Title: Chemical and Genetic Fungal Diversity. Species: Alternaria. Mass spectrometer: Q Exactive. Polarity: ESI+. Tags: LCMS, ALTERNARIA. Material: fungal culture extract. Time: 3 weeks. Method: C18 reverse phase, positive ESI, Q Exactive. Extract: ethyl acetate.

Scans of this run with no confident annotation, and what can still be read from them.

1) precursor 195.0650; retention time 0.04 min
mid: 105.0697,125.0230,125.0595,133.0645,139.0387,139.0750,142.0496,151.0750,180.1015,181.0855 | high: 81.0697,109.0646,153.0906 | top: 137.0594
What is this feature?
Ion C10H11O4+, likely [M+H]+ of C10H10O4; structure open.
Annotated peaks: 151.0750: C9H11O2+; 139.0750: C8H11O2+; 139.0387: C7H7O3+; 137.0594: C8H9O2+; 133.0645: C9H9O+; 125.0595: C7H9O2+; 125.0230: C6H5O3+; 109.0646: C7H9O+; 105.0697: C8H9+; 81.0697: C6H9+

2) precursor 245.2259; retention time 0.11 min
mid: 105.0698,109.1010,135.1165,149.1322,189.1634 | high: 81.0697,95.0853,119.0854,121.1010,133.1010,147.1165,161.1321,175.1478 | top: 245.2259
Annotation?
Precursor loses C4H8 to 189.1634. Low-mass fragments fit 161.1321 C12H17+, 149.1322 C11H17+, 147.1165 C11H15+, 135.1165 C10H15+, 133.1010 C10H13+, 121.1010 C9H13+, 119.0854 C9H11+, 109.1010 C8H13+, 105.0698 C8H9+, 95.0853 C7H11+, 81.0697 C6H9+.

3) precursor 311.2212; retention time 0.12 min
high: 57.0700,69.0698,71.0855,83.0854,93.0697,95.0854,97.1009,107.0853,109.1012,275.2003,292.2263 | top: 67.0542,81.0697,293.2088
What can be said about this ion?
The ion is C18H31O4+.
Annotated peaks: 275.2003: C18H27O2+; 109.1012: C8H13+; 107.0853: C8H11+; 97.1009: C7H13+; 95.0854: C7H11+; 93.0697: C7H9+; 83.0854: C6H11+; 81.0697: C6H9+; 71.0855: C5H11+; 69.0698: C5H9+; 67.0542: C5H7+; 57.0700: C4H9+

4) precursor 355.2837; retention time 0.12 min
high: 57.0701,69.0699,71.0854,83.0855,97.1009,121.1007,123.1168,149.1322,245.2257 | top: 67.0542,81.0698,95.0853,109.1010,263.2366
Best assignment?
Ion C21H39O4+, likely [M+H]+ of C21H38O4; structure open.
Annotated peaks: 263.2366: C18H31O+; 245.2257: C18H29+; 149.1322: C11H17+; 123.1168: C9H15+; 121.1007: C9H13+; 109.1010: C8H13+; 97.1009: C7H13+; 95.0853: C7H11+; 83.0855: C6H11+; 81.0698: C6H9+; 71.0854: C5H11+; 69.0699: C5H9+; 67.0542: C5H7+; 57.0701: C4H9+

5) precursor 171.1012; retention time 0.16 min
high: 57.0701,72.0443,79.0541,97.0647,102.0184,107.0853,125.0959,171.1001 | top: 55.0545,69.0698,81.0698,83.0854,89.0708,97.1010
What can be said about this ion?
Precursor loses CH2O2 to 125.0959, CH2O2 + H2O to 107.0853, C2H2O3 to 97.1010. Low-mass fragments fit 125.0959 C8H13O+, 107.0853 C8H11+, 97.1010 C7H13+, 97.0647 C6H9O+, 83.0854 C6H11+, 81.0698 C6H9+, 79.0541 C6H7+, 69.0698 C5H9+, 57.0701 C4H9+, 55.0545 C4H7+.

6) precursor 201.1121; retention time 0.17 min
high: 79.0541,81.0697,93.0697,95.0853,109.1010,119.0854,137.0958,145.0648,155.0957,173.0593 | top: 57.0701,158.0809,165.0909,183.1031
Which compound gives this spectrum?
Ion C10H17O4+, likely [M+H]+ of C10H16O4; structure open.
Annotated peaks: 165.0909: C10H13O2+; 137.0958: C9H13O+; 119.0854: C9H11+; 109.1010: C8H13+; 95.0853: C7H11+; 93.0697: C7H9+; 81.0697: C6H9+; 79.0541: C6H7+; 57.0701: C4H9+

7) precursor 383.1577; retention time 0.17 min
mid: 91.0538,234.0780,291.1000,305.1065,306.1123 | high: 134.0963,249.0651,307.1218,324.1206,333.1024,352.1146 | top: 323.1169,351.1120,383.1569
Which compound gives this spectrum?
Low-mass fragments fit 134.0963 C9H12N+, 91.0538 C7H7+.

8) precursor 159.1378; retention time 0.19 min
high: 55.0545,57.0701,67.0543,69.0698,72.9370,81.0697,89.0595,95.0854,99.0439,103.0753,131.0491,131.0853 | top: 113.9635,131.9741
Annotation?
Ion C9H19O2+, likely [M+H]+ of C9H18O2; structure open.

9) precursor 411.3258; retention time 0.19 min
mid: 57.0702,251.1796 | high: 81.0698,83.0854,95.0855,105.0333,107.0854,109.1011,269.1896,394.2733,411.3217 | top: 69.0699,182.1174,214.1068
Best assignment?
The ion is C28H43O2+. This scan alone may not settle the call.
Annotated peaks: 411.3217: precursor; 269.1896: C19H25O+; 251.1796: C19H23+; 109.1011: C8H13+; 107.0854: C8H11+; 105.0333: C7H5O+; 95.0855: C7H11+; 83.0854: C6H11+; 81.0698: C6H9+; 69.0699: C5H9+; 57.0702: C4H9+

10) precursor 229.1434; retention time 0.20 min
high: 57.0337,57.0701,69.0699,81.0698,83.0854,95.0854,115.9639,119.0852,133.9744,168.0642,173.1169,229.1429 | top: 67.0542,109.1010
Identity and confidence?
Ion C12H21O4+, likely [M+H]+ of C12H20O4; structure open.
Annotated peaks: 229.1429: precursor; 173.1169: C9H17O3+; 119.0852: C9H11+; 109.1010: C8H13+; 95.0854: C7H11+; 83.0854: C6H11+; 81.0698: C6H9+; 69.0699: C5H9+; 67.0542: C5H7+; 57.0701: C4H9+; 57.0337: C3H5O+

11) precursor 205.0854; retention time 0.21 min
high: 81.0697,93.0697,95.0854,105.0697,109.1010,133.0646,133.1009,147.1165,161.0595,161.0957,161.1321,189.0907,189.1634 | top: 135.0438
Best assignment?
Formula candidates: C12H13O3+, score 0.62. If C12H13O3+: peaks explained: 161.0957 C11H13O+, 161.0595 C10H9O2+, 135.0438 C8H7O2+, 133.1009 C10H13+, 133.0646 C9H9O+, 105.0697 C8H9+, 93.0697 C7H9+, 81.0697 C6H9+. Precursor loses CO2 to 161.0957.

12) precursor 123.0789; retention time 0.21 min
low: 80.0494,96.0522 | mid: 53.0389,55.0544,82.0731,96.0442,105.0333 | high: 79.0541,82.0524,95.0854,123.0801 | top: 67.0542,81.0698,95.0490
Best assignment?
Low-mass fragments fit 95.0854 C7H11+, 95.0490 C6H7O+, 81.0698 C6H9+, 79.0541 C6H7+, 67.0542 C5H7+, 55.0544 C4H7+.

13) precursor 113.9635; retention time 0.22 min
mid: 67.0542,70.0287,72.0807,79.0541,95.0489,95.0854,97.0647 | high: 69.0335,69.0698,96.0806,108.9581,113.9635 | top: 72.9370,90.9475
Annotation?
Probably not a sample metabolite as such: iron adduct ion, FeC2H4NO+.

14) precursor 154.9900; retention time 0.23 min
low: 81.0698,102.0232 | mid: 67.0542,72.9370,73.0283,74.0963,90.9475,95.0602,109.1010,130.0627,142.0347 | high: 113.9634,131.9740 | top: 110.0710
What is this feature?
Reads as inorganic or metal-containing ion. This scan alone may not settle the call.

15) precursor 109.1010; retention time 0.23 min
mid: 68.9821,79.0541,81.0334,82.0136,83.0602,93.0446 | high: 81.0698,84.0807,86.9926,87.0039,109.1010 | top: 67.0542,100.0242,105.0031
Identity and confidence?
Precursor loses C2H4 to 81.0698, C3H6 to 67.0542. Low-mass fragments fit 81.0698 C6H9+, 67.0542 C5H7+.

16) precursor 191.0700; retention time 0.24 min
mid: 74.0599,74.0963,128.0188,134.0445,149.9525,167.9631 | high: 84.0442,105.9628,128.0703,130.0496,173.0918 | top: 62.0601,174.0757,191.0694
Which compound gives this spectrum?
Tentative composition C11H11O3+. This scan alone may not settle the call. Much of the strong signal is not assigned to this ion.

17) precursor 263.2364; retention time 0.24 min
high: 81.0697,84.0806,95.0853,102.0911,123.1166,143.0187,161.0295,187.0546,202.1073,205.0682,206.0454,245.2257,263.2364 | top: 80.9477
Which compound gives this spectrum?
Precursor loses H2O to 245.2257. Low-mass fragments fit 123.1166 C9H15+, 95.0853 C7H11+, 81.0697 C6H9+.

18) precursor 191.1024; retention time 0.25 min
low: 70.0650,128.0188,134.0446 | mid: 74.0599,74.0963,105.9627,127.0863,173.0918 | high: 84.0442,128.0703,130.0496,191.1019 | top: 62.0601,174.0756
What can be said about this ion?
[M+H]+ of C7H14N2O4; best candidate, uncertain: n5-(2-hydroxyethyl)-l-glutamine, NC(CCC(=O)NCCO)C(=O)O. Likely class: Carboxylic acids and derivatives.
Annotated peaks: 191.1019: precursor; 174.0756: C7H12NO4+; 173.0918: C7H13N2O3+; 130.0496: C5H8NO3+; 128.0703: C6H10NO2+; 127.0863: C6H11N2O+; 84.0442: C4H6NO+; 74.0963: C4H12N+; 74.0599: C3H8NO+; 62.0601: C2H8NO+
Chance of each structure for C7H14N2O4 [M+H]+: n5-(2-hydroxyethyl)-l-glutamine, NC(CCC(=O)NCCO)C(=O)O: 0.64; 2-amino-5-(2-aminoethoxy)-5-oxopentanoic acid, NCCOC(=O)CCC(N)C(=O)O: 0.12; something else: 0.24

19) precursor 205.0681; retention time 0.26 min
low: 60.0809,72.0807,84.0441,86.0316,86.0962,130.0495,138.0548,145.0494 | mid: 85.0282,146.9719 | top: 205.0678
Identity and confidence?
Low-mass fragments fit 138.0548 C7H8NO2+.

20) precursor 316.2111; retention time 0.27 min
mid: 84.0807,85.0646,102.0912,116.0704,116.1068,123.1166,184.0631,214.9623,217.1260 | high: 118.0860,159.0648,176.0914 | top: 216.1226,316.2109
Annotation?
[M+H]+ of C16H29NO5; best candidate, uncertain: COC(=O)CCC(=O)OCCN1C(C)(C)CC(O)CC1(C)C.
Annotated peaks: 316.2109: precursor; 216.1226: C10H18NO4+; 176.0914: C7H14NO4+; 159.0648: C7H11O4+; 123.1166: C9H15+; 118.0860: C5H12NO2+; 116.1068: C6H14NO+; 116.0704: C5H10NO2+; 102.0912: C5H12NO+; 85.0646: C5H9O+; 84.0807: C5H10N+
Chance of each structure for C16H29NO5 [M+H]+: COC(=O)CCC(=O)OCCN1C(C)(C)CC(O)CC1(C)C: 0.61; C=C(CC(=O)OC)OOCCN1C(C)(C)CC(O)CC1(C)C: 0.06; COC(=O)CCC(=O)OCCN1C(C)(C)CCC(O)C1(C)C: 0.03; something else: 0.30

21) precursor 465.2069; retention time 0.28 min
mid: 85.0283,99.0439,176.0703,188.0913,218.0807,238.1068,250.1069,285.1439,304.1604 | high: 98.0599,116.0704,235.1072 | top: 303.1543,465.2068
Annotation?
[M+H]+ of C19H32N2O11; a weak lead is COC1=C(NC(CCC(N)=O)COC2OC(CO)C(O)C(O)C2O)CC(O)(CO)CC1=O or something close to it.
Annotated peaks: 465.2068: precursor; 303.1543: C13H23N2O6+; 285.1439: C13H21N2O5+; 250.1069: C13H16NO4+; 238.1068: C12H16NO4+; 235.1072: C12H15N2O3+; 218.0807: C12H12NO3+; 188.0913: C8H14NO4+; 176.0703: C10H10NO2+; 116.0704: C5H10NO2+; 99.0439: C5H7O2+; 98.0599: C5H8NO+; 85.0283: C4H5O2+
Chance of each structure for C19H32N2O11 [M+H]+: COC1=C(NC(CCC(N)=O)COC2OC(CO)C(O)C(O)C2O)CC(O)(CO)CC1=O: 0.26; COC1=C(NC(CCC(N)=O)COC2C(CO)OC(O)C(O)C2O)CC(O)(CO)CC1=O: 0.13; something else: 0.61

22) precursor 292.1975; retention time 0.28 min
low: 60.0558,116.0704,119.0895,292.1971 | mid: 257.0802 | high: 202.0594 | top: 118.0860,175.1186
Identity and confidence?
Low-mass fragments fit 118.0860 C5H12NO2+.

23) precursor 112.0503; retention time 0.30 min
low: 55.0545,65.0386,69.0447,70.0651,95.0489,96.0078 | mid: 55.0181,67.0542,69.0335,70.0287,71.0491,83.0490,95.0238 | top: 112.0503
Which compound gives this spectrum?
Ion C4H6N3O+, likely [M+H]+ of C4H5N3O; structure open.

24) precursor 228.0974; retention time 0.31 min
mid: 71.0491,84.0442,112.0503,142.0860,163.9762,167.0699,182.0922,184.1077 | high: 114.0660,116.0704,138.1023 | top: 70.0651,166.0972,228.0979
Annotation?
Ion C9H14N3O4+, likely [M+H]+ of C9H13N3O4; structure open.
Annotated peaks: 228.0979: precursor; 184.1077: C8H14N3O2+; 182.0922: C8H12N3O2+; 166.0972: C8H12N3O+; 142.0860: C7H12NO2+; 138.1023: C7H12N3+; 116.0704: C5H10NO2+; 114.0660: C4H8N3O+; 112.0503: C4H6N3O+; 84.0442: C4H6NO+; 71.0491: C4H7O+; 70.0651: C4H8N+

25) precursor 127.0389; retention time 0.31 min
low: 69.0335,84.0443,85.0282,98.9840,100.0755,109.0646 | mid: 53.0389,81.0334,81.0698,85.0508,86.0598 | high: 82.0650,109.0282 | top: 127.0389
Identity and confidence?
The ion is C6H7O3+.

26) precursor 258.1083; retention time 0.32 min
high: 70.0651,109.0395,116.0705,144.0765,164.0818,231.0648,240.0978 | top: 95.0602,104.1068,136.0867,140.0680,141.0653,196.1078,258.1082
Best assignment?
Ion C10H16N3O5+, likely [M+H]+ of C10H15N3O5; structure open.
Annotated peaks: 258.1082: precursor; 240.0978: C10H14N3O4+; 196.1078: C9H14N3O2+; 164.0818: C8H10N3O+; 144.0765: C5H10N3O2+; 141.0653: C6H9N2O2+; 136.0867: C7H10N3+; 116.0705: C5H10NO2+; 109.0395: C5H5N2O+; 95.0602: C5H7N2+; 70.0651: C4H8N+

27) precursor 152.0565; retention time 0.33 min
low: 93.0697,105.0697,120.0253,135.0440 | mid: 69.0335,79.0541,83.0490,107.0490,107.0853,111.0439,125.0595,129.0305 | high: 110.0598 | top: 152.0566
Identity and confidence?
The ion is C5H6N5O+.

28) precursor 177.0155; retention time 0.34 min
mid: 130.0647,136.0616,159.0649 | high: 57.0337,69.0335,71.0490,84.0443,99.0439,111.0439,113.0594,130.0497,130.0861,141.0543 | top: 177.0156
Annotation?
Low-mass fragments fit 69.0335 C4H5O+, 57.0337 C3H5O+.

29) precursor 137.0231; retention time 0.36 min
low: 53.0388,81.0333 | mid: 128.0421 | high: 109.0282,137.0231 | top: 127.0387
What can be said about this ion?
The ion is C7H5O3+. Much of the strong signal is not assigned to this ion.
